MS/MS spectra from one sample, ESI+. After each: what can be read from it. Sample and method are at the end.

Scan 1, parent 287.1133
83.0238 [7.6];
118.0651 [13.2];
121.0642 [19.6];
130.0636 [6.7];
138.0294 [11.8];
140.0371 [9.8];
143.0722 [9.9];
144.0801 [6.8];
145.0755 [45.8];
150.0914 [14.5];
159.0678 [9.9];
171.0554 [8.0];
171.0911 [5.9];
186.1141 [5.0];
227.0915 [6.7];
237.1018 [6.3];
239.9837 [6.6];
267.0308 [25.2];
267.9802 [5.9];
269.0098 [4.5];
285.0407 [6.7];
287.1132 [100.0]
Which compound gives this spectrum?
Tentative composition C14H15N4O3+. It comes off at 296 s.
Peak assignments: 83.0238: C3H3N2O+; 118.0651: C8H8N+; 121.0642: C8H9O+; 138.0294: C5H4N3O2+; 143.0722: C10H9N+•; 144.0801: C10H10N+; 145.0755: C9H9N2+; 150.0914: C9H12NO+; 159.0678: C10H9NO+•; 171.0554: C10H7N2O+; 171.0911: C11H11N2+; 186.1141: C12H14N2+•; 227.0915: C12H11N4O+ (loss of C2H4O2); 287.1132: C14H15N4O3+ (precursor)

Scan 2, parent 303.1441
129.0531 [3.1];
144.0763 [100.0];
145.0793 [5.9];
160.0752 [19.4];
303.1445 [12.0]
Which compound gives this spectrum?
Formula candidates: C15H19N4O3+ (score 0.54, explains 86%). Top candidate: [M+H]+ of C15H18N4O3. Assuming C15H19N4O3+: fragments: 160.0752 C10H10NO+, 144.0763 C5H10N3O2+. It comes off at 298 s.

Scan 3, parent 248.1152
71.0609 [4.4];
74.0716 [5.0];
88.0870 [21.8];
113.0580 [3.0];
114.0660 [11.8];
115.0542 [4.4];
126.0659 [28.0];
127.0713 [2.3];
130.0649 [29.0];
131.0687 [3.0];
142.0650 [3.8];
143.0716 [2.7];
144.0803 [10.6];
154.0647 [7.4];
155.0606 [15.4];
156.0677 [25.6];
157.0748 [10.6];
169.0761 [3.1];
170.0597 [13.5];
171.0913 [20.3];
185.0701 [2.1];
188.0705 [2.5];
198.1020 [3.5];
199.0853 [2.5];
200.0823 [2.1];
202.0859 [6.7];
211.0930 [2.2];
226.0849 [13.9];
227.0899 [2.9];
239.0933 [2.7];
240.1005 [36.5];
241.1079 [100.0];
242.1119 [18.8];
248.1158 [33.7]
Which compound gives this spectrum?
By mass alone: 171.0913 C11H11N2+, 157.0748 C10H9N2+, 144.0803 C10H10N+, 130.0649 C9H8N+, 88.0870 C3H10N3+, 74.0716 C2H8N3+. Possible markers: 130.0649 (indole methylene). It comes off at 302 s.

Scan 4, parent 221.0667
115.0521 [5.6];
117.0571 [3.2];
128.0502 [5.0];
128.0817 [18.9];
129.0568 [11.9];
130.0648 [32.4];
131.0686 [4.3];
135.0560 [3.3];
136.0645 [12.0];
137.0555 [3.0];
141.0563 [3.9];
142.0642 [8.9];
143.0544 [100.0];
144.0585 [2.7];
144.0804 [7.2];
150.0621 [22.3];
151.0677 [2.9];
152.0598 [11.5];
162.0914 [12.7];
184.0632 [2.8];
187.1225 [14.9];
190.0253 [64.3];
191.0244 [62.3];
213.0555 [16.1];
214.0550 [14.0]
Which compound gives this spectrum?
Precursor loses CH5N to 190.0253. By mass alone: 144.0804 C10H10N+, 142.0642 C10H8N+, 130.0648 C9H8N+. Possible markers: 130.0648 (indole methylene). It comes off at 306 s.

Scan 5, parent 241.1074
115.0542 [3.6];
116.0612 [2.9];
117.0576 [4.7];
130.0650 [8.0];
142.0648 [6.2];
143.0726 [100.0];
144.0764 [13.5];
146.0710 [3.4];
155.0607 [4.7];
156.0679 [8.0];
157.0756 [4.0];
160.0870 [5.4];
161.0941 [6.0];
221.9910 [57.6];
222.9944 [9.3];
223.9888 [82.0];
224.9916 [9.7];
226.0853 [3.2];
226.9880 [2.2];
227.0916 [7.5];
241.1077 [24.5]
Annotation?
Tentative composition C13H13N4O+. A better scan would help confirm this. It comes off at 316 s.

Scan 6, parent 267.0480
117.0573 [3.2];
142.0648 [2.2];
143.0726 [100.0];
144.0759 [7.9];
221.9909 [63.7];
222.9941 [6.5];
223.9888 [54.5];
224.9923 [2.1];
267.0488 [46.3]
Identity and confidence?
Tentatively 5-Bromo-DMT, CN(C)CCc1c[nH]c2ccc(Br)cc12 or a related isomer (C12H15BrN2, [M+H]+). Likely class: Indoles and derivatives. It comes off at 317 s.
Candidates for C12H15BrN2 [M+H]+, with the chance of each: 5-Bromo-DMT, CN(C)CCc1c[nH]c2ccc(Br)cc12 (0.24); 2-(6-bromo-1H-indol-3-yl)-N,N-dimethylethanamine, CN(C)CCc1c[nH]c2cc(Br)ccc12 (0.07); 2-(4-bromo-1H-indol-3-yl)-N,N-dimethylethanamine, CN(C)CCc1c[nH]c2cccc(Br)c12 (0.03); something else (0.66)
Peak assignments: 143.0726: C10H9N+•; 221.9909: C10H9BrN+ (loss of C2H7N); 267.0488: C12H16BrN2+ (precursor)

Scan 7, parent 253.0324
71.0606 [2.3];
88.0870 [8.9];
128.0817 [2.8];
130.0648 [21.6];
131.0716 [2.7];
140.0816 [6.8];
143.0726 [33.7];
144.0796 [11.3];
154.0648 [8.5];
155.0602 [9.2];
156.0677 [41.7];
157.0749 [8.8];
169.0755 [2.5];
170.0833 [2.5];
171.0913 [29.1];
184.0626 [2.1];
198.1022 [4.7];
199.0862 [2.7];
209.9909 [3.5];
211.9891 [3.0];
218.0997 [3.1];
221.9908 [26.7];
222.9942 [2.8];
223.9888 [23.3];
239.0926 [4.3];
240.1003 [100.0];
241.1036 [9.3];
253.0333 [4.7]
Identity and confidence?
C11H14BrN2+; most likely C11H13BrN2 as [M+H]+. No structure assigned. Much of the strong signal is not assigned to this ion. It comes off at 317 s.

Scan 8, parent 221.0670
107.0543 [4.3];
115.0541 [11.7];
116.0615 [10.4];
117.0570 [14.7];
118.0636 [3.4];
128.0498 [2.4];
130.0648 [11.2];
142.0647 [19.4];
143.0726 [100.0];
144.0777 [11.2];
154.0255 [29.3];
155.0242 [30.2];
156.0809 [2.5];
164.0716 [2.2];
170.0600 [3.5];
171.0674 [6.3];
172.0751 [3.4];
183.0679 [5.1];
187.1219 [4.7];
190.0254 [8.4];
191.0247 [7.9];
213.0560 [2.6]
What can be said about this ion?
By mass alone: 142.0647 C10H8N+, 130.0648 C9H8N+, 115.0541 C9H7+. It comes off at 328 s.

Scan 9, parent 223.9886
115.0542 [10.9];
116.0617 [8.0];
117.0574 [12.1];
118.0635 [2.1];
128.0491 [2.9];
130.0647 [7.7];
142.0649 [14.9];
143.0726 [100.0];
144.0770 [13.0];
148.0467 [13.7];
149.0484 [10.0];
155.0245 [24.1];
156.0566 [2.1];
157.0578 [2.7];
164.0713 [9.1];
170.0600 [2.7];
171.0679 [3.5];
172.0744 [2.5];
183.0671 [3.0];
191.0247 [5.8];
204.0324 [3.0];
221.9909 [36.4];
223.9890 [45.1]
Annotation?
Not annotated. It comes off at 330 s.

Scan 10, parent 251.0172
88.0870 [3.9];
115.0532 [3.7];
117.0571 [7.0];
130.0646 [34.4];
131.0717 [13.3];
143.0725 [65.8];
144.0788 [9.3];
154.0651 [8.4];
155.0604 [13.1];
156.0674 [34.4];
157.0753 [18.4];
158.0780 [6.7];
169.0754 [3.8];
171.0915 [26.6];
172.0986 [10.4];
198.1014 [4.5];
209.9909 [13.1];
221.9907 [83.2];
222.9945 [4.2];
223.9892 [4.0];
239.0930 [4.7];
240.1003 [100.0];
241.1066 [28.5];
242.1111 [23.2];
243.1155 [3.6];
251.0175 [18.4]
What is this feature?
C11H12BrN2+; most likely C11H11BrN2 as [M+H]+. No structure assigned. Likely class: Indoles and derivatives. It comes off at 331 s.
Peak assignments: 130.0646: C9H8N+; 131.0717: C9H9N+•; 143.0725: C10H9N+•; 157.0753: C10H9N2+ (loss of CH3Br); 171.0915: C11H11N2+ (loss of HBr); 172.0986: C11H12N2+•; 209.9909: C9H9BrN+ (loss of C2H3N); 221.9907: C10H9BrN+ (loss of CH3N); 251.0175: C11H12BrN2+ (precursor)

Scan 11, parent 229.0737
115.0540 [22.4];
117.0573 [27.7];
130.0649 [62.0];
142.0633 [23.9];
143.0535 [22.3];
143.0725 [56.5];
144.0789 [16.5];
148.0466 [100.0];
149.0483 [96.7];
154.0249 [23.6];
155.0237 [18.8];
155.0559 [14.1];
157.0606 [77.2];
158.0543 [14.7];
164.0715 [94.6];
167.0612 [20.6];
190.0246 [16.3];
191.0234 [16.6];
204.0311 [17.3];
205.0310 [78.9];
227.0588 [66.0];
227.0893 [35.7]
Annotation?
Precursor loses C3H2O3 to 143.0725. By mass alone: 130.0649 C9H8N+. Possible markers: 130.0649 (indole methylene). It comes off at 331 s.

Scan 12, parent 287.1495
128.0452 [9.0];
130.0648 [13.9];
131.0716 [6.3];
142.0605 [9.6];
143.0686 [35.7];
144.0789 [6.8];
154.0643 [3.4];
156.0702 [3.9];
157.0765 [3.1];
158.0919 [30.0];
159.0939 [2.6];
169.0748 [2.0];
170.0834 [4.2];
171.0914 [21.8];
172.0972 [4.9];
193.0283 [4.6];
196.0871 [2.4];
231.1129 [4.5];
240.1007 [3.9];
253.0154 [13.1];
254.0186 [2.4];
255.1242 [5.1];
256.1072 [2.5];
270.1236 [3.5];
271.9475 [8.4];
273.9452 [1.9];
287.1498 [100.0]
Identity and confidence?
Precursor loses CH4O to 255.1242. Formula candidates: C15H19N4O2+ (score 0.68, explains 66%). Top candidate: [M+H]+ of C15H18N4O2. Assuming C15H19N4O2+: fragments: 270.1236 C15H16N3O2+, 256.1072 C14H14N3O2+, 255.1242 C14H15N4O+, 231.1129 C13H15N2O2+, 196.0871 C12H10N3+, 171.0914 C11H11N2+, 169.0748 C11H9N2+, 158.0919 C6H12N3O2+, 157.0765 C10H9N2+, 154.0643 C11H8N+, 142.0605 C5H8N3O2+, 130.0648 C9H8N+, 128.0452 C4H6N3O2+. It comes off at 334 s.

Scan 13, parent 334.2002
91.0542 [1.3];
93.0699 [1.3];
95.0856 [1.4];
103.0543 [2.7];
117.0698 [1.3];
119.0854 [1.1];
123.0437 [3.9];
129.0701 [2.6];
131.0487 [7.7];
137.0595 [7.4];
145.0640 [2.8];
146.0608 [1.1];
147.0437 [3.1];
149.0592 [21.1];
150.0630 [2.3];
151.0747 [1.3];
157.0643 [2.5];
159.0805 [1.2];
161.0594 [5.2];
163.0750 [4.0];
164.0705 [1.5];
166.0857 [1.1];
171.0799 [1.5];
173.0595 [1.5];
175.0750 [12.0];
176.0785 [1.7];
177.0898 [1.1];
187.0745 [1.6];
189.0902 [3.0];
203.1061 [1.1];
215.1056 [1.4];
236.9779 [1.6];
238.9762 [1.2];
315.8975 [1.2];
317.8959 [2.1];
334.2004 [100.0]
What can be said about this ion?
Tentative composition C19H28NO4+. It comes off at 336 s.
Peak assignments: 91.0542: C7H7+; 93.0699: C7H9+; 95.0856: C7H11+; 103.0543: C8H7+; 117.0698: C9H9+; 119.0854: C9H11+; 123.0437: C7H7O2+; 129.0701: C10H9+; 131.0487: C9H7O+; 137.0595: C8H9O2+; 145.0640: C10H9O+; 147.0437: C9H7O2+; 149.0592: C9H9O2+; 151.0747: C9H11O2+; 157.0643: C11H9O+; 159.0805: C11H11O+; 161.0594: C10H9O2+; 163.0750: C10H11O2+; 164.0705: C9H10NO2+; 166.0857: C9H12NO2+; 171.0799: C12H11O+; 173.0595: C11H9O2+; 175.0750: C11H11O2+; 177.0898: C11H13O2+; 187.0745: C12H11O2+; 189.0902: C12H13O2+; 203.1061: C13H15O2+; 215.1056: C14H15O2+; 334.2004: C19H28NO4+ (precursor)

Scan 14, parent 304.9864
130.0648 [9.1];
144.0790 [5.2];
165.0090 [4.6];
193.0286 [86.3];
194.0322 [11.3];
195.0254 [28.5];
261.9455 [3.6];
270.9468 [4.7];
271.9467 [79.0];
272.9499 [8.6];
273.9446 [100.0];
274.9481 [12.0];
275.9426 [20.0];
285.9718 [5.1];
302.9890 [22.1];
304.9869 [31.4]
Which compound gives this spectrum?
Precursor loses CH5N to 273.9446. It comes off at 338 s.

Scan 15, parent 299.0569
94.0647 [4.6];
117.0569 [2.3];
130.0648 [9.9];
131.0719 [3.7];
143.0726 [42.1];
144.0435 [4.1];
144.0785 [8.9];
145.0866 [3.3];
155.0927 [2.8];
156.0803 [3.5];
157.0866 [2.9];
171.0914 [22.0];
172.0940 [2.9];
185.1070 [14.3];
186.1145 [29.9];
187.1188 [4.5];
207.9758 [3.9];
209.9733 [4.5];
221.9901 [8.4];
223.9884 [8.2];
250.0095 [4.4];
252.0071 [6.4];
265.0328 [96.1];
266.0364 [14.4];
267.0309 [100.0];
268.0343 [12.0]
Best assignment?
Reads as metal adduct ion. It comes off at 348 s.

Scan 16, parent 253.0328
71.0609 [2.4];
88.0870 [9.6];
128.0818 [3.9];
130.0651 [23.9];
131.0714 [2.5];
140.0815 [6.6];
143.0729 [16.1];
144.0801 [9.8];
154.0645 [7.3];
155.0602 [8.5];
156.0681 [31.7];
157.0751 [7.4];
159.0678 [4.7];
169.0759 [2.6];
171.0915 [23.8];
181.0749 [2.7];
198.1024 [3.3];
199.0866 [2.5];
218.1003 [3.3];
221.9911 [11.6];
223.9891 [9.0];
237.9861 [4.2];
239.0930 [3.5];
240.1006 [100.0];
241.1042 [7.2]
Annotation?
C11H14BrN2+; most likely C11H13BrN2 as [M+H]+. No structure assigned. Much of the strong signal is not assigned to this ion. It comes off at 350 s.

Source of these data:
Source: Smenospongia (sponge)
Preparation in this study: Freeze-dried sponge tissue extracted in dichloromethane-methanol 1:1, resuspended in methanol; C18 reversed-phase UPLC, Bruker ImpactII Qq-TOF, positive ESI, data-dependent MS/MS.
Study design: Marine sponges of many genera from several tropical locations were profiled by LC-MS/MS to study bromotyrosine alkaloids and their link to the microbiome. The design is observational, comparing sponge genera, with technical replicate injections per specimen.
Material: frozen sponge tissue
Method: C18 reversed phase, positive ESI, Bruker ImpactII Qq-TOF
Extract: dichloromethane-methanol (1:1)
Setting: Florida Keys
Data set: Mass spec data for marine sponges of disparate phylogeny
